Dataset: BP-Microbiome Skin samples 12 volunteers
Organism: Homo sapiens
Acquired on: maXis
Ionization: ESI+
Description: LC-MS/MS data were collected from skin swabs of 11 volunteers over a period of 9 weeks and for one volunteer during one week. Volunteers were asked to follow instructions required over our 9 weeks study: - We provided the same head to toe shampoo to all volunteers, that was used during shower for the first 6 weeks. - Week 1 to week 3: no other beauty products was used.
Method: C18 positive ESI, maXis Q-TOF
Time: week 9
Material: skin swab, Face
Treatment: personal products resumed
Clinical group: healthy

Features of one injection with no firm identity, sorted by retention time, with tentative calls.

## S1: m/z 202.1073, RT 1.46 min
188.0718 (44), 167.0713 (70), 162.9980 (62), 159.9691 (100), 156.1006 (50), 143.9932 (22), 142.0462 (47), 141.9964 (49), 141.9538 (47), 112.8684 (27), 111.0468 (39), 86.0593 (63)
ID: Neutral losses: CH2O2 to 156.1006. Low-mass fragments fit 86.0593 C4H8NO+.

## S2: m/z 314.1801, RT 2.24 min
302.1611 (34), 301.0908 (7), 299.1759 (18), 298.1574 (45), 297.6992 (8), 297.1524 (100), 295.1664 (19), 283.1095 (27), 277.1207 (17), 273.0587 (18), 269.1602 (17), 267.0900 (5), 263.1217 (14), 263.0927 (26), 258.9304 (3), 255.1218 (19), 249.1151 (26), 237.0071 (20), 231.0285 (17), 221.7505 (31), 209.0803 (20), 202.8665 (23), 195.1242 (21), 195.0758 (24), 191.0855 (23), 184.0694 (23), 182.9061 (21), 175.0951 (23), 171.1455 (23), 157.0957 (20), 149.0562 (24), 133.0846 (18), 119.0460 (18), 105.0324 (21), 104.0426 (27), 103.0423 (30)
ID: Neutral losses: NH3 to 297.1524, CH3NO to 269.1602.

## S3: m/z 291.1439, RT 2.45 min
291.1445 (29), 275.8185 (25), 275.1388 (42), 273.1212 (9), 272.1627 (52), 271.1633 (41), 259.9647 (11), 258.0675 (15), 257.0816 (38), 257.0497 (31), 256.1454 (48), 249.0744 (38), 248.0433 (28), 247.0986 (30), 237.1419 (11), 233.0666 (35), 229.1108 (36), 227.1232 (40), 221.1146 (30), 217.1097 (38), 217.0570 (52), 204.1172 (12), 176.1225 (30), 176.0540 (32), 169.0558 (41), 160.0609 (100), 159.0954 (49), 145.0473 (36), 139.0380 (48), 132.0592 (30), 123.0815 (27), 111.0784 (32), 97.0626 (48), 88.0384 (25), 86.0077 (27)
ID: Low-mass fragments fit 123.0815 C8H11O+, 88.0384 C3H6NO2+.

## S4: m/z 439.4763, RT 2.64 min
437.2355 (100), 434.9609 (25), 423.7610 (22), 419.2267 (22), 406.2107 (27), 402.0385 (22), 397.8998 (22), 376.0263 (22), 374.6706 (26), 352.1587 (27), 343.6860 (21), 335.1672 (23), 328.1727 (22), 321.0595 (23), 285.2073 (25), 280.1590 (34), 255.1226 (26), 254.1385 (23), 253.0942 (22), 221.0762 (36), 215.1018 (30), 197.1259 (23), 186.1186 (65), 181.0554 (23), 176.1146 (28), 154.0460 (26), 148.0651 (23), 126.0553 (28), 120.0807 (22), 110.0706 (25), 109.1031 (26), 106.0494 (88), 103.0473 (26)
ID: Low-mass fragments fit 120.0807 C8H10N+, 106.0494 C3H8NO3+. Possible markers: 120.0807 (phenylalanine immonium).

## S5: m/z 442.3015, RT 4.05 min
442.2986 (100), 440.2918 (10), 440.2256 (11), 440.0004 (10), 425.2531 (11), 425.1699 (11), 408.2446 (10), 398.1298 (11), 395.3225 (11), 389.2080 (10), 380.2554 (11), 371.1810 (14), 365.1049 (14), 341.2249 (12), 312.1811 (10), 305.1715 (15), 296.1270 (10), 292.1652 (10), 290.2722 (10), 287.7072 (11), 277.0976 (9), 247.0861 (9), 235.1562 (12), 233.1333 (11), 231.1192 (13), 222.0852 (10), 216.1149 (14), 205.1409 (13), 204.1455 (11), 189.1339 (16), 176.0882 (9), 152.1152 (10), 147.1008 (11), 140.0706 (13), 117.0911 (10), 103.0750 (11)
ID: Ion formula probably C20H44NO9+. This spectrum alone may not be enough to confirm it.

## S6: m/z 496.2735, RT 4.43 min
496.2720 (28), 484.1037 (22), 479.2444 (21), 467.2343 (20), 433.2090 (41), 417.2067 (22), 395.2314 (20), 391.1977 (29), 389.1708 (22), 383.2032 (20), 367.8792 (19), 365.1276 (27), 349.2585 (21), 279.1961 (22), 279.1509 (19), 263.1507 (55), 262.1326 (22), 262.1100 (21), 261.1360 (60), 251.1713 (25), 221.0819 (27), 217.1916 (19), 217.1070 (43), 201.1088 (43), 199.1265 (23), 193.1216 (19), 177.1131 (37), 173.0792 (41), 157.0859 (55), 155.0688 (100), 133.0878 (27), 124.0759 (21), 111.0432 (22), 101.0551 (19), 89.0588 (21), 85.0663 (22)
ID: Neutral losses: NH3 to 479.2444. Low-mass fragments fit 89.0588 C4H9O2+. Possible markers: 89.0588 (polyethylene glycol unit).

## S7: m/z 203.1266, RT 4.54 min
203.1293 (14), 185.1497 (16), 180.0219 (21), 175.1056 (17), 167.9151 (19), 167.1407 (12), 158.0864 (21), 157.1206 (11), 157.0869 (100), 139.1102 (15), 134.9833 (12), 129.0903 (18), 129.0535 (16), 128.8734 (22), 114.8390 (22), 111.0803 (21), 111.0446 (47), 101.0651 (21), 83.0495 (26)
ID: Ion C10H19O4+, likely [M+H]+ of C10H18O4; structure open. A better scan would help confirm this. Estimated probability 0.75.
Ranked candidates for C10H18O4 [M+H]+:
- Diethyl adipate, CCOC(=O)CCCCC(=O)OCC: 0.28
- diethyl 2-methylpentanedioate, CCOC(=O)CCC(C)C(=O)OCC: 0.05
- not listed: 0.67

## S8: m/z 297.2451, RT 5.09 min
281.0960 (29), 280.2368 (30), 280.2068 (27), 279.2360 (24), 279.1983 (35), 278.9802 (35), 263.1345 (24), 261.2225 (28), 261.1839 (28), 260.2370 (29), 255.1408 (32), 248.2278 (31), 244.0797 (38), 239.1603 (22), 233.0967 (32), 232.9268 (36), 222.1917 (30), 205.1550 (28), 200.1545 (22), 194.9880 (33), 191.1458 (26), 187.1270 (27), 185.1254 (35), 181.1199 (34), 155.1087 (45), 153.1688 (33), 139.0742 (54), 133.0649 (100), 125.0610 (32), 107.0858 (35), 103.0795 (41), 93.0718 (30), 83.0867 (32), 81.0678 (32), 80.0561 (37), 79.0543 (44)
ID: Ion formula probably C18H33O3+. A better scan would help confirm this. Much of the strong signal is not assigned to this ion.
